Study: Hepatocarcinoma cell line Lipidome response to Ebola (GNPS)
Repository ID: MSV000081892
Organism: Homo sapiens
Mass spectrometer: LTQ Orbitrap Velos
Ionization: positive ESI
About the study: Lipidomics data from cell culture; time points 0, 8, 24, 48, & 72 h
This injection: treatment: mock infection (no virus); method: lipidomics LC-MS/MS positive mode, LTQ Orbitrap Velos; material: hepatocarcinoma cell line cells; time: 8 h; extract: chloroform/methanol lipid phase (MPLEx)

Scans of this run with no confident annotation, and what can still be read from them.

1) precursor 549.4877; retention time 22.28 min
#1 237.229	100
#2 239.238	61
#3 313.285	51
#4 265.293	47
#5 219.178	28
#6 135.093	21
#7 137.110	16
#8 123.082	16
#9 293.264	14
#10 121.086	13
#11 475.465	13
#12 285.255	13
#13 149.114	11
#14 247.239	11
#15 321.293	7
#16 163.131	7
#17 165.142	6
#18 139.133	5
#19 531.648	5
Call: The ion is C35H65O4+. This scan alone may not settle the call.

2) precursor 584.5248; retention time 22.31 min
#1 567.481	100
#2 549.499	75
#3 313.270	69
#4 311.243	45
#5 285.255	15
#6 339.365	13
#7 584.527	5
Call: The ion is C35H70NO5+. Some main peaks are unassigned, so the spectrum may be mixed.

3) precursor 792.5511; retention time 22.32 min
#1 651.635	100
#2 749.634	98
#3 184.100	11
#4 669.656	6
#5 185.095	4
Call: Best ion formula, uncertain: C43H80NNaO8P+. This scan alone may not settle the call. Some main peaks are unassigned, so the spectrum may be mixed.

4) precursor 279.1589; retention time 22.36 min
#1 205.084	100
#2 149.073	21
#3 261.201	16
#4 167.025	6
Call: The ion is C16H23O4+. This scan alone may not settle the call.

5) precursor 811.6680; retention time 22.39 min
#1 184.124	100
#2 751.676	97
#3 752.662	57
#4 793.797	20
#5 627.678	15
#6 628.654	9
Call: Best ion formula, uncertain: C47H92N2O6P+. This scan alone may not settle the call.

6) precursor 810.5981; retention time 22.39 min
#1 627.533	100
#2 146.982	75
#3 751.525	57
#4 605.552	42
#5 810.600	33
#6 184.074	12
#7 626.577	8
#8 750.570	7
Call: Best ion formula, uncertain: C44H86NNaO8P+. This scan alone may not settle the call.
Annotated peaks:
- 146.982: C2H5NaO4P+
- 605.552: C39H73O4+
- 751.525: C41H77NaO8P+ (C3H9N lost)
- 810.600: C44H86NNaO8P+ (precursor)

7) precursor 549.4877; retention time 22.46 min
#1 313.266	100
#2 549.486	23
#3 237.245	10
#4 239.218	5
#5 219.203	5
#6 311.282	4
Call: The ion is C35H65O4+. This scan alone may not settle the call. Some main peaks are unassigned, so the spectrum may be mixed.

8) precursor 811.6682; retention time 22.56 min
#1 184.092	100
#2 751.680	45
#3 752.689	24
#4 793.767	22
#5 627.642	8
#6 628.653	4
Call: Best ion formula, uncertain: C47H92N2O6P+. This scan alone may not settle the call. Some main peaks are unassigned, so the spectrum may be mixed.

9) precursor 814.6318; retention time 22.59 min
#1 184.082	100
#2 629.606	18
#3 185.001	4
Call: The ion is C46H89NO8P+.

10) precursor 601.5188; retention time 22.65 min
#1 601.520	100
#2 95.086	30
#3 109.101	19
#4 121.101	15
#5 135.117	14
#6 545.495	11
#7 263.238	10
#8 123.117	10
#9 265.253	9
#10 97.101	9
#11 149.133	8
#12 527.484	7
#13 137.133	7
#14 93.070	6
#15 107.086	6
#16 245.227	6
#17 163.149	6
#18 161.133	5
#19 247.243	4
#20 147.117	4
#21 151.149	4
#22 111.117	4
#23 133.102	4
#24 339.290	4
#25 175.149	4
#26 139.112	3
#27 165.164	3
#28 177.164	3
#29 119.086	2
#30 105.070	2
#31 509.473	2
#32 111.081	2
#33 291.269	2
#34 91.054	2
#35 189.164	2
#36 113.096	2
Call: Best ion formula, uncertain: C39H69O4+.
Annotated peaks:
- 91.054: C7H7+
- 93.070: C7H9+
- 95.086: C7H11+
- 97.101: C7H13+
- 105.070: C8H9+
- 107.086: C8H11+
- 109.101: C8H13+
- 111.081: C7H11O+
- 111.117: C8H15+
- 113.096: C7H13O+
- 119.086: C9H11+
- 121.101: C9H13+
- 123.117: C9H15+
- 133.102: C10H13+
- 135.117: C10H15+
- 137.133: C10H17+
- 139.112: C9H15O+
- 147.117: C11H15+
- 149.133: C11H17+
- 151.149: C11H19+
- 161.133: C12H17+
- 163.149: C12H19+
- 165.164: C12H21+
- 175.149: C13H19+
- 177.164: C13H21+
- 189.164: C14H21+
- 245.227: C18H29+
- 247.243: C18H31+
- 263.238: C18H31O+
- 265.253: C18H33O+
- 291.269: C20H35O+
- 339.290: C21H39O3+
- 509.473: C36H61O+ (C3H8O3 lost)
- 527.484: C36H63O2+ (C3H6O2 lost)
- 545.495: C36H65O3+ (C3H4O lost)
- 601.520: C39H69O4+ (precursor)

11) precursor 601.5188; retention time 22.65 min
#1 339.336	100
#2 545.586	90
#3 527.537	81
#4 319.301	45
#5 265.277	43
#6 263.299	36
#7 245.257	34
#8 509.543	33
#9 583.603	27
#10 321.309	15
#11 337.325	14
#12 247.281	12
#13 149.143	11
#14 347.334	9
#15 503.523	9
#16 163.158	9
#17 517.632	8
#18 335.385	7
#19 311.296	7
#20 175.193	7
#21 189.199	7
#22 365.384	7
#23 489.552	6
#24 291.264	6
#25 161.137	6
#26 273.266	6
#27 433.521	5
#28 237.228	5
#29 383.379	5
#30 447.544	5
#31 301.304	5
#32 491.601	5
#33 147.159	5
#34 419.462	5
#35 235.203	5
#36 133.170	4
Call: Best ion formula, uncertain: C39H69O4+. Some main peaks are unassigned, so the spectrum may be mixed.

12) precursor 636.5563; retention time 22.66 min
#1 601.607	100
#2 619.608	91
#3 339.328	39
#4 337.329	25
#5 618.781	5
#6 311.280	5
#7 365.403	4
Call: Likely inorganic or metal-containing ion.

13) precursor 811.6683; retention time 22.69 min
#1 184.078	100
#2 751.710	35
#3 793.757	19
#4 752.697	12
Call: Best ion formula, uncertain: C47H92N2O6P+. This scan alone may not settle the call. Some main peaks are unassigned, so the spectrum may be mixed.

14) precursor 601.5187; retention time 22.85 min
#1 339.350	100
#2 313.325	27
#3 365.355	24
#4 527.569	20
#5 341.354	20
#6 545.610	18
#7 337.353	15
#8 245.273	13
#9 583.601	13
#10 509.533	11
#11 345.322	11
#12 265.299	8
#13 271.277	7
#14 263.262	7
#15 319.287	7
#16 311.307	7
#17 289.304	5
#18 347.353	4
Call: Best ion formula, uncertain: C39H69O4+. This scan alone may not settle the call. Some main peaks are unassigned, so the spectrum may be mixed.

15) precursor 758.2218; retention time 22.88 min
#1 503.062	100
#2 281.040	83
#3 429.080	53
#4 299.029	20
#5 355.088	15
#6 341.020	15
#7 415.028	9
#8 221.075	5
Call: Likely siloxane background ion. This scan alone may not settle the call.

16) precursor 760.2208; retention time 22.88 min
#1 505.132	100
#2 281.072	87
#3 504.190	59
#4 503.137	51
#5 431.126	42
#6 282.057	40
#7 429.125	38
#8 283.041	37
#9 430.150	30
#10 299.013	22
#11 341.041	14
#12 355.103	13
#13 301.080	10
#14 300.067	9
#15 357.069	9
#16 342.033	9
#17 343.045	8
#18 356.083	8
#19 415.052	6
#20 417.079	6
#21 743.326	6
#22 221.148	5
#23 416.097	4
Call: Likely siloxane background ion. This scan alone may not settle the call.
